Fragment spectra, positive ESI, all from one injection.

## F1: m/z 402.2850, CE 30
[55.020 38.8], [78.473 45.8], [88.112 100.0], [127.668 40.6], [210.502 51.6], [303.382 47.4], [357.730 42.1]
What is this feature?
Best ion formula, uncertain: C21H40NO6+. Much of the strong signal is not assigned to this ion. The spectrum may be mixed. Eluted at 9.3 min.

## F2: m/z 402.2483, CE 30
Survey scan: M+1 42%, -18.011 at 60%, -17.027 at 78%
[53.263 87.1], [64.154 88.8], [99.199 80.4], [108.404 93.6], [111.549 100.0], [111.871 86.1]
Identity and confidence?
Best ion formula, uncertain: C20H36NO7+. This ion alone may not settle the call. Much of the strong signal is not assigned to this ion. Eluted at 9.4 min.

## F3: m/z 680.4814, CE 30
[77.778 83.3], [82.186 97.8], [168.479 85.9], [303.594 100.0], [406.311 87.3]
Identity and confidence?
Best ion formula, uncertain: C42H67NO4P+. This ion alone may not settle the call. Much of the strong signal is not assigned to this ion. Eluted at 9.6 min.

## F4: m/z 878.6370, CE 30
[126.918 20.4], [170.057 24.5] C4H13NO4P+, [184.073 100.0] C5H15NO4P+, [486.191 30.0], [623.502 53.6] C41H67O4+
Which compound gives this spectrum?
Best ion formula, uncertain: C49H89N3O8P+. This ion alone may not settle the call. Eluted at 9.9 min.

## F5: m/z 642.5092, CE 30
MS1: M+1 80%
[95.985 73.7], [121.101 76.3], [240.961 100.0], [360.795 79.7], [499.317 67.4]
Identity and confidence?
Reads as inorganic or metal-containing ion. Eluted at 11.3 min.

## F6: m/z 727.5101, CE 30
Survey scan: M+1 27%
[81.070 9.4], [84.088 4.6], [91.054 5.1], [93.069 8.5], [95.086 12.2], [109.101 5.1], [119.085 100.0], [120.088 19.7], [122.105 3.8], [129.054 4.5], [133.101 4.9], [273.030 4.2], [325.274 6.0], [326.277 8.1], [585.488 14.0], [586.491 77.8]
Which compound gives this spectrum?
The ion is C40H73NO8P+. Likely class: Glycerophospholipids. The selected precursor is its M+1 isotope peak. Eluted at 10.0 min.

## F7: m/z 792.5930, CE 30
[86.096 9.2] C5H12N+, [146.982 22.9], [184.073 100.0] C5H15NO4P+, [587.506 5.2], [603.536 5.5], [609.485 25.7], [733.480 10.3]
Annotation?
Probably PC O-38:6, C46H82NO7P, as [M+H]+. The spectrum may be mixed. Eluted at 10.8 min.

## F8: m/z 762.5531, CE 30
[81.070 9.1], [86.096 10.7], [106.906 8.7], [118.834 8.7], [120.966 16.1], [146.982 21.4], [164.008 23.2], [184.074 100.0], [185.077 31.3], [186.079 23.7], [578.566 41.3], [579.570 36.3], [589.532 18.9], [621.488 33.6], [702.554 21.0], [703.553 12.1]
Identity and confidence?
Fragments with one fitting formula: 86.096 C5H12N+, 81.070 C6H9+. No formula scored well. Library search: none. The spectrum may be mixed. Eluted at 10.7 min.

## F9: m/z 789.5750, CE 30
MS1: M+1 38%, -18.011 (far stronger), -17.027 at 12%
[180.056 17.6], [184.073 100.0] C5H15NO4P+, [193.100 17.7], [597.345 20.3], [602.507 24.1], [603.530 99.1] C34H71N2O6+, [675.745 22.5]
Identity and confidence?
Best ion formula, uncertain: C42H82N2O9P+. Eluted at 10.8 min.

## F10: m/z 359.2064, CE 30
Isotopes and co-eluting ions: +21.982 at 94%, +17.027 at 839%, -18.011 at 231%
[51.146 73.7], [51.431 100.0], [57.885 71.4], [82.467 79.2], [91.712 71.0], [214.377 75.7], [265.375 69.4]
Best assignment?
Best ion formula, uncertain: C18H31O7+. This ion alone may not settle the call. Much of the strong signal is not assigned to this ion. Eluted at 9.8 min.

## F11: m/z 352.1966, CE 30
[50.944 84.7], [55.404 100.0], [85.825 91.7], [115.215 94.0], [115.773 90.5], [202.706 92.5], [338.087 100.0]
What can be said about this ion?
Best ion formula, uncertain: C15H30NO8+. This ion alone may not settle the call. Much of the strong signal is not assigned to this ion. The spectrum may be mixed. Eluted at 11.5 min.

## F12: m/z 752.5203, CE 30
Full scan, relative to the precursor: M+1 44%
[97.186 16.1], [101.156 15.1], [242.929 15.3], [339.289 29.0] C21H39O3+, [611.502 100.0] C40H67O4+
What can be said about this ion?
The ion is C42H75NO8P+. This scan alone may not settle the call. Eluted at 10.6 min.

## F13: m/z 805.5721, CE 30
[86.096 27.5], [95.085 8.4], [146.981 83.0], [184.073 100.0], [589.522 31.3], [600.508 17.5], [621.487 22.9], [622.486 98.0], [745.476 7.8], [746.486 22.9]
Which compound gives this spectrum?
Fragments with one fitting formula: 95.085 C7H11+, 86.096 C5H12N+. No formula scored well. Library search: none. The spectrum may be mixed. Eluted at 10.4 min.

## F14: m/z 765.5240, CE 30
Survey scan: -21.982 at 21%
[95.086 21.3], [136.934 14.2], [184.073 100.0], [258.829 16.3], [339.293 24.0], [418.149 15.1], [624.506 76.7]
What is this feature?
The ion is C43H75NO8P+. The selected precursor is its M+1 isotope peak. Eluted at 10.7 min.

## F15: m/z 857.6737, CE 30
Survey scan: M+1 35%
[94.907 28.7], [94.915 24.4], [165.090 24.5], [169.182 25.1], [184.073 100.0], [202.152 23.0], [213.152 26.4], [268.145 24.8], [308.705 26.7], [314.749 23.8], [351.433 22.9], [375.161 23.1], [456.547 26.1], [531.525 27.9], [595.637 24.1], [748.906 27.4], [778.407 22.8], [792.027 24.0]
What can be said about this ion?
A weak lead: PC 40:3, C48H90NO8P, [M+NH4]+. Much of the strong signal is not assigned to this ion. Eluted at 10.7 min.

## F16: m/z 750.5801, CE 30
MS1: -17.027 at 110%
[86.096 8.0] C5H12N+, [164.008 7.6], [184.073 100.0] C5H15NO4P+, [185.076 38.4], [186.078 31.9], [187.082 6.1], [239.751 4.4], [440.009 4.2], [500.528 4.8]
What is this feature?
Best ion formula, uncertain: C44H81NO6P+. This ion alone may not settle the call. Eluted at 11.4 min.

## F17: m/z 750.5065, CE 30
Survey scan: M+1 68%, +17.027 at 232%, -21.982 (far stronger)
[83.085 27.8] C6H11+, [97.101 37.8] C7H13+, [111.118 22.7] C8H15+, [120.967 26.2], [154.986 21.3] C4H5NaO3P+, [164.008 51.8] C2H8NNaO4P+, [184.073 98.5], [185.078 45.5], [186.078 22.4], [368.354 72.6], [609.493 100.0]
What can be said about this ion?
Best ion formula, uncertain: C40H74NNaO8P+. Likely class: Glycerophospholipids. Eluted at 11.6 min.

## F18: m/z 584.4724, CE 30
[89.060 97.4] C4H9O2+, [133.086 100.0] C6H13O3+, [171.184 42.6], [183.201 38.2]
What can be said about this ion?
C30H66NO9+; most likely C30H62O9 as [M+NH4]+. No structure assigned. Eluted at 9.5 min.
Candidates for C30H62O9 [M+NH4]+, with the chance of each: CCCCCCCCCCCCCCOCCOCCOCCOCCOCCOCCOCCOCCO, p=0.26; other, p=0.74

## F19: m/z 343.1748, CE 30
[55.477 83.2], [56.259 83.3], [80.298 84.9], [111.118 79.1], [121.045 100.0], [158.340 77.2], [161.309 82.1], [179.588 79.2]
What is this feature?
Best ion formula, uncertain: C17H27O7+. This ion alone may not settle the call. Much of the strong signal is not assigned to this ion. Eluted at 9.5 min.

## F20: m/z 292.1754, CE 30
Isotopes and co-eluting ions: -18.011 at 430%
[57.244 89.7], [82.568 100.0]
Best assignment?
Best ion formula, uncertain: C13H26NO6+. This ion alone may not settle the call. Much of the strong signal is not assigned to this ion. Eluted at 9.5 min.

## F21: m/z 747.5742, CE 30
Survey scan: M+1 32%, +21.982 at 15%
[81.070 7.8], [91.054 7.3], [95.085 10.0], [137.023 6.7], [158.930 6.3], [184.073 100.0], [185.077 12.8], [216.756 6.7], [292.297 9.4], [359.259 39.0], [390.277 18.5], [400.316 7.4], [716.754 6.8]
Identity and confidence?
Probably PC 33:1, C41H80NO8P, as [M+H]+. The selected precursor is its M+1 isotope peak. Eluted at 11.2 min.

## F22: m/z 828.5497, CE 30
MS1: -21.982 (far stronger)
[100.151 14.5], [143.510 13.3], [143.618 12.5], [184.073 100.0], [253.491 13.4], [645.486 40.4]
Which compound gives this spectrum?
The ion is C46H80NNaO8P+. Likely class: Glycerophospholipids. This ion alone may not settle the call. Eluted at 10.1 min.

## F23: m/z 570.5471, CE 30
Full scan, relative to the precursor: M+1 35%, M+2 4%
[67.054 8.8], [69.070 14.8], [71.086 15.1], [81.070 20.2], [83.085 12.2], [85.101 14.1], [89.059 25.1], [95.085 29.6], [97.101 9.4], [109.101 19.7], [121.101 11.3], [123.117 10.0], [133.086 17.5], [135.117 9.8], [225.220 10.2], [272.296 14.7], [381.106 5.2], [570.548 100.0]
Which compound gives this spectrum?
Fragments with one fitting formula: 133.086 C6H13O3+, 123.117 C9H15+, 121.101 C9H13+, 109.101 C8H13+, 97.101 C7H13+, 95.085 C7H11+, 89.059 C4H9O2+, 85.101 C6H13+, 83.085 C6H11+, 81.070 C6H9+, 71.086 C5H11+, 69.070 C5H9+, 67.054 C5H7+. No formula scored well. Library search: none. Eluted at 9.8 min.

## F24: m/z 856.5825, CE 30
[132.146 3.8], [146.982 55.3] C2H5NaO4P+, [184.073 58.5], [185.077 8.6], [230.139 4.5] C11H20NO4+, [601.515 6.2] C37H70NaO4+, [673.516 100.0], [674.524 9.0], [775.603 6.1], [797.508 30.8] C45H75NaO8P+ (C3H9N lost), [856.575 20.2] C48H84NNaO8P+ (precursor)
Best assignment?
C48H84NNaO8P+; most likely C48H84NO8P as [M+Na]+. No structure assigned. Likely class: Glycerophospholipids. The spectrum may be mixed. Eluted at 11.8 min.

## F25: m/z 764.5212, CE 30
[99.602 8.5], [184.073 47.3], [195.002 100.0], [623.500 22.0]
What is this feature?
Best ion formula, uncertain: C43H75NO8P+. The spectrum may be mixed. Eluted at 9.8 min.

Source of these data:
Organism or sample type: Caenorhabditis elegans
Acquired on: Thermo Orbitrap ID-X Tribrid
Medium: NGM plates with OP50, 51 mM NaCl
Genotype: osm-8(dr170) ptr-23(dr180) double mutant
Material: whole worms (day 1 adults)
Method: positive mode lipidomics, C18
Time: day 1 adult
Sample: sample source: C.Elegans tissue
Project: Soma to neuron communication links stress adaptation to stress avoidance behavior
